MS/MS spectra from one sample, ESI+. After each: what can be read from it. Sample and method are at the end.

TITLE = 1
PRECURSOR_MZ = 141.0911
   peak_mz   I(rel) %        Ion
   55.0549         10 C4H7+ (loss of C4H6O2)
   55.9460         11
   56.9429         14
   57.0342          6 C3H5O+ (loss of C5H8O)
   67.0549         68 C5H7+ (loss of C3H6O2)
   67.9355         11
   69.0705         21 C5H9+ (loss of C3H4O2)
   70.0658          4
   72.0814          8
   72.9378         16
   79.0549          7 C6H7+ (loss of C2H6O2)
   81.0704          4 C6H9+ (loss of C2H4O2)
   90.9482         10
   93.0704         16 C7H9+ (loss of CH4O2)
   95.0860        100 C7H11+ (loss of CH2O2)
   96.9723          5
   97.0652         10 C6H9O+ (loss of C2H4O)
  112.9670          8
  113.9639         14
  116.9722         23
  117.9459          5
  118.9432          5
  118.9676          8
  130.9775          5
  131.9743         14
  135.9562          7
END
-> C8H13O2+; most likely C8H12O2 as [M+H]+. No structure assigned. (p = 0.82). Collision energy 30.

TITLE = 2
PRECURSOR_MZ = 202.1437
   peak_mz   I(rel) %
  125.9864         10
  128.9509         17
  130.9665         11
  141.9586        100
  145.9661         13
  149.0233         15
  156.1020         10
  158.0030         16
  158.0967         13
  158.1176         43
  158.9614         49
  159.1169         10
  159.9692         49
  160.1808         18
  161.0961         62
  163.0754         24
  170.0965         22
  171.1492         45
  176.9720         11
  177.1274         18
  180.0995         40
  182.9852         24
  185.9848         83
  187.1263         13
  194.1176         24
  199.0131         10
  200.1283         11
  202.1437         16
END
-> Composition C10H20NO3+; not identified further. A better scan would help confirm this. Much of the strong signal is not assigned to this ion.

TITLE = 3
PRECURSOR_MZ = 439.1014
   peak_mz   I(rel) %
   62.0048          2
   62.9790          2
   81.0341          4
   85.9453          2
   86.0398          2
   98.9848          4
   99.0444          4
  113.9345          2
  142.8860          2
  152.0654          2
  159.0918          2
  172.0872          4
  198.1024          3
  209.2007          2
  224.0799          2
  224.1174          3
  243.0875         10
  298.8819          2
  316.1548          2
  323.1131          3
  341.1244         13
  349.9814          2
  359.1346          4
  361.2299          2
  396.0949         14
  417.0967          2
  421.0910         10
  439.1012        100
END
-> C17H20N4O8P+; most likely C17H19N4O8P as [M+H]+. No structure assigned. Collision energy 30.
